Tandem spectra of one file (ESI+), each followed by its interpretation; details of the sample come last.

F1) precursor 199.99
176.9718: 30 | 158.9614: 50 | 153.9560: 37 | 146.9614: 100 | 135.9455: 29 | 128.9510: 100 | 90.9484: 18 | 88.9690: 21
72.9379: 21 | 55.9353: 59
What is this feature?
Likely inorganic or metal-containing ion. Elutes at 3.1 min.

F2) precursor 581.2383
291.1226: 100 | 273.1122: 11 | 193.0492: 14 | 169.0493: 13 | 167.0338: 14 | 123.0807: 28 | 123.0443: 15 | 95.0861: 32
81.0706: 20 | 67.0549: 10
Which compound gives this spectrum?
The ion at 291.1226 would be the monomer if this is a proton-bound dimer. Low-mass fragments fit 123.0807 C8H11O+, 123.0443 C7H7O2+, 95.0861 C7H11+. Elutes at 3.0 min.

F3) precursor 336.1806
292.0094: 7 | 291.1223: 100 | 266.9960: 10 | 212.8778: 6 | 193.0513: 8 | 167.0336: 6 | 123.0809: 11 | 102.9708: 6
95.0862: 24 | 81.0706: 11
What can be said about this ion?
Low-mass fragments fit 123.0809 C8H11O+, 95.0862 C7H11+. Elutes at 3.1 min.

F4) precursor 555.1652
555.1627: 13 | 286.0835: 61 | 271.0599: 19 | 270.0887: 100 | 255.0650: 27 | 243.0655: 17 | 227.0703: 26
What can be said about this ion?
No annotation. Elutes at 3.1 min.

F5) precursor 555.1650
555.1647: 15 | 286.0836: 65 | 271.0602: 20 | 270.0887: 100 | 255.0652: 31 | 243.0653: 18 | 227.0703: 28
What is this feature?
No confident match or formula. Elutes at 3.0 min.

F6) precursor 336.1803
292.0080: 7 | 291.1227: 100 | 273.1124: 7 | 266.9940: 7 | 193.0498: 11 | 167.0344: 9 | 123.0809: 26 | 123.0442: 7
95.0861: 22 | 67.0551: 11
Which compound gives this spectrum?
Low-mass fragments fit 123.0809 C8H11O+, 123.0442 C7H7O2+, 95.0861 C7H11+. Elutes at 3.0 min.

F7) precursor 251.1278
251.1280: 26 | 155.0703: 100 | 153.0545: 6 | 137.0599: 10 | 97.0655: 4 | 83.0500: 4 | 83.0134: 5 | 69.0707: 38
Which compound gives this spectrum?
Low-mass fragments fit 155.0703 C8H11O3+, 153.0545 C8H9O3+, 137.0599 C8H9O2+, 83.0134 C4H3O2+. Elutes at 3.1 min.

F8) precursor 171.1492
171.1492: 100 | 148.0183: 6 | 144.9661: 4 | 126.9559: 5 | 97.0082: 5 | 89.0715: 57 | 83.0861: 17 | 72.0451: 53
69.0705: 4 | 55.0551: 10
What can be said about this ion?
Low-mass fragments fit 89.0715 C3H9N2O+, 83.0861 C6H11+, 69.0705 C5H9+. Elutes at 3.2 min.

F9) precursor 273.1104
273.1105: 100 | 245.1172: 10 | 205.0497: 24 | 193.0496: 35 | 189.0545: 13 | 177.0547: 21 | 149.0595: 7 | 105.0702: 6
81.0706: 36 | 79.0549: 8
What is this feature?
Low-mass fragments fit 105.0702 C8H9+. Elutes at 3.1 min.

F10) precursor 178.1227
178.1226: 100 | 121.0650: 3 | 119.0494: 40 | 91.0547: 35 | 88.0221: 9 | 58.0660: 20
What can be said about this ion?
Low-mass fragments fit 121.0650 C8H9O+, 91.0547 C7H7+. Often a marker: 91.0547 (benzyl or tropylium); isomers are possible. Elutes at 2.9 min.

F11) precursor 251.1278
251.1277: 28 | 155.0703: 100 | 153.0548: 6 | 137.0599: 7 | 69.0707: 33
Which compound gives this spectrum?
Low-mass fragments fit 155.0703 C8H11O3+, 153.0548 C8H9O3+, 137.0599 C8H9O2+. Elutes at 3.1 min.

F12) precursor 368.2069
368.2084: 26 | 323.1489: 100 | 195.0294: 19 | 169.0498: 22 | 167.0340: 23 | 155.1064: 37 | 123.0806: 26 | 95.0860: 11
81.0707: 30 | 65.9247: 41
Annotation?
Low-mass fragments fit 169.0498 C8H9O4+, 123.0806 C8H11O+, 95.0860 C7H11+. Elutes at 2.9 min.

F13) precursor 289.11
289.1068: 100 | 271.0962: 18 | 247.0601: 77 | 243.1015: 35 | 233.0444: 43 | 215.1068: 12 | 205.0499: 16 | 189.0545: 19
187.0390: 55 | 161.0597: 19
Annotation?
Unknown. Elutes at 3.1 min.

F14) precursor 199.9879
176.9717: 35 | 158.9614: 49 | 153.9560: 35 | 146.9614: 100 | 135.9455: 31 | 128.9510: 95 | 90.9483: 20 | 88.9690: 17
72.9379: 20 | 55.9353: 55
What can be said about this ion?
Likely inorganic or metal-containing ion. Elutes at 3.2 min.

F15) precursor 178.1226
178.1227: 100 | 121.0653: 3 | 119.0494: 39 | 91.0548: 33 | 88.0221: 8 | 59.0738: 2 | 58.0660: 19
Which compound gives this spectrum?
Low-mass fragments fit 121.0653 C8H9O+, 91.0548 C7H7+. Often a marker: 91.0548 (benzyl or tropylium); isomers are possible. Elutes at 3.1 min.

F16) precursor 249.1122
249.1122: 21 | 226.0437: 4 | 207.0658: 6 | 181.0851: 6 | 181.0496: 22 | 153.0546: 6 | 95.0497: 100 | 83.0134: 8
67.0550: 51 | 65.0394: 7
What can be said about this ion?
Low-mass fragments fit 153.0546 C8H9O3+, 95.0497 C6H7O+, 83.0134 C4H3O2+. Elutes at 3.2 min.

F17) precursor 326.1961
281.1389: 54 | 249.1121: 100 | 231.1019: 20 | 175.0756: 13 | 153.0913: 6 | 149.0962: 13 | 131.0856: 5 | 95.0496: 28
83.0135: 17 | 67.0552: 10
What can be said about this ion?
Low-mass fragments fit 153.0913 C9H13O2+, 149.0962 C10H13O+, 131.0856 C10H11+, 95.0496 C6H7O+. Elutes at 2.9 min.

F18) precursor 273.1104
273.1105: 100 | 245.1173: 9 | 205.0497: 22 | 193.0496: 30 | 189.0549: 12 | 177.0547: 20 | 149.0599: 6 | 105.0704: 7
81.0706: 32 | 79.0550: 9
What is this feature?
Low-mass fragments fit 105.0704 C8H9+. Elutes at 3.0 min.

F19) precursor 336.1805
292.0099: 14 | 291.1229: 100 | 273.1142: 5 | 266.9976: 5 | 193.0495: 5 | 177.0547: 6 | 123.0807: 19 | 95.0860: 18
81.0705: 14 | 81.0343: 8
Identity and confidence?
Low-mass fragments fit 123.0807 C8H11O+, 95.0860 C7H11+. Elutes at 3.1 min.

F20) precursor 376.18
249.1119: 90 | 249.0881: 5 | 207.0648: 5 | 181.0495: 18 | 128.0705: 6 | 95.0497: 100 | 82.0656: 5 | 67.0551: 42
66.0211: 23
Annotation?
Low-mass fragments fit 128.0705 C6H10NO2+, 95.0497 C6H7O+. Elutes at 2.9 min.

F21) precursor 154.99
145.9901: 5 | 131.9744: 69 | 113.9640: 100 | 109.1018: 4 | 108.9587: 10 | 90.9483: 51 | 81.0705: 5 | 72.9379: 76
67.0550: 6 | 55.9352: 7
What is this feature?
Likely inorganic or metal-containing ion. Elutes at 3.1 min.

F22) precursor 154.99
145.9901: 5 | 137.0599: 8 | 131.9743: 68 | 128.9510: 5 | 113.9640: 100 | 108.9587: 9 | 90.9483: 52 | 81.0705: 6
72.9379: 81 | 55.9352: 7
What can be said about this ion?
Likely inorganic or metal-containing ion. Elutes at 3.1 min.

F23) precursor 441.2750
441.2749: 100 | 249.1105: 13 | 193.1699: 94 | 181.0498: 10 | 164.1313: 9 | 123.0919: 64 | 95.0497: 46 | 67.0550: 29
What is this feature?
Low-mass fragments fit 123.0919 C7H11N2+, 95.0497 C6H7O+. Elutes at 3.2 min.

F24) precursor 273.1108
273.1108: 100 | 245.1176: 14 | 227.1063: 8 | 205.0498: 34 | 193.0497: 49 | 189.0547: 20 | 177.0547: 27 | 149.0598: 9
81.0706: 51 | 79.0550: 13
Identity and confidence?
Unassigned. Elutes at 3.1 min.

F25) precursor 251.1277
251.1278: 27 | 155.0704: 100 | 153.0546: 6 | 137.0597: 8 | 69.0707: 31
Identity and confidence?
Low-mass fragments fit 155.0704 C8H11O3+, 153.0546 C8H9O3+. Elutes at 3.0 min.

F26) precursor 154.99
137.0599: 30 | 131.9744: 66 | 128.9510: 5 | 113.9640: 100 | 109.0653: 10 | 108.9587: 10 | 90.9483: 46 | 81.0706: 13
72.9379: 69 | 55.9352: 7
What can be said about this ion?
Likely inorganic or metal-containing ion. Elutes at 3.1 min.

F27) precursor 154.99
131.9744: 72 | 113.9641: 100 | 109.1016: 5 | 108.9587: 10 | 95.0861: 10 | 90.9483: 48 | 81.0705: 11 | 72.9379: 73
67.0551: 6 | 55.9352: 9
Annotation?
Likely inorganic or metal-containing ion. Elutes at 3.0 min.

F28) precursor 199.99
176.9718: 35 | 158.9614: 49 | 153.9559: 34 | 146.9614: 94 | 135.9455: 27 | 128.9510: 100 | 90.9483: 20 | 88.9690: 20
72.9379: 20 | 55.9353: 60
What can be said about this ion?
Likely inorganic or metal-containing ion. Elutes at 3.1 min.

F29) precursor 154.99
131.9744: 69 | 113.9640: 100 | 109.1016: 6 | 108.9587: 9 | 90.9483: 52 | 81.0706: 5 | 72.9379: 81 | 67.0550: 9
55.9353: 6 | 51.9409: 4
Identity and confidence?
Likely inorganic or metal-containing ion. Elutes at 3.2 min.

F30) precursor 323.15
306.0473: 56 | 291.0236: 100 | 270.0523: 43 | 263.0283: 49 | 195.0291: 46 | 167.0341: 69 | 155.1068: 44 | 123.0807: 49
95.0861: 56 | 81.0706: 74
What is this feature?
Low-mass fragments fit 155.1068 C9H15O2+, 123.0807 C8H11O+, 95.0861 C7H11+. Elutes at 3.0 min.

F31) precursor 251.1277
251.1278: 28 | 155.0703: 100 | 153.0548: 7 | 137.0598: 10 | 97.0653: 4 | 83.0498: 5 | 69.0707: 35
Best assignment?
Low-mass fragments fit 155.0703 C8H11O3+, 153.0548 C8H9O3+. Elutes at 3.0 min.

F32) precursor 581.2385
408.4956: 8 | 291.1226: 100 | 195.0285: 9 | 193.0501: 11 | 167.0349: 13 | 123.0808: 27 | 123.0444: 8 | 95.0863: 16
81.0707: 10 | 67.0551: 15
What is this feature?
The ion at 291.1226 would be the monomer if this is a proton-bound dimer. Low-mass fragments fit 123.0808 C8H11O+, 123.0444 C7H7O2+. Elutes at 3.1 min.

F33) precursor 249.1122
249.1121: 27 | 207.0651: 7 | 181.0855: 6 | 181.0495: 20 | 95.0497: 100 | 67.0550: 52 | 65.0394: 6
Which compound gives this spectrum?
Low-mass fragments fit 95.0497 C6H7O+. Elutes at 2.9 min.

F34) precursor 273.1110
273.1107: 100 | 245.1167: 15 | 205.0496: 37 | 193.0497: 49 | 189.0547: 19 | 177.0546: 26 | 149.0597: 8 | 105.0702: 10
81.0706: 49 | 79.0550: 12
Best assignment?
Low-mass fragments fit 105.0702 C8H9+. Elutes at 3.1 min.

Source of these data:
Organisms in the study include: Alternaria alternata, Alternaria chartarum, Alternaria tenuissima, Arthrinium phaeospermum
MS platform: Q Exactive Plus
Preparation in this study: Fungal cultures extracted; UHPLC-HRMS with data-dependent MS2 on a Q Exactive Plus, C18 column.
Method: UHPLC-HRMS ddMS2 C18 Q Exactive Plus
Dataset: environmental fungi dataset 01
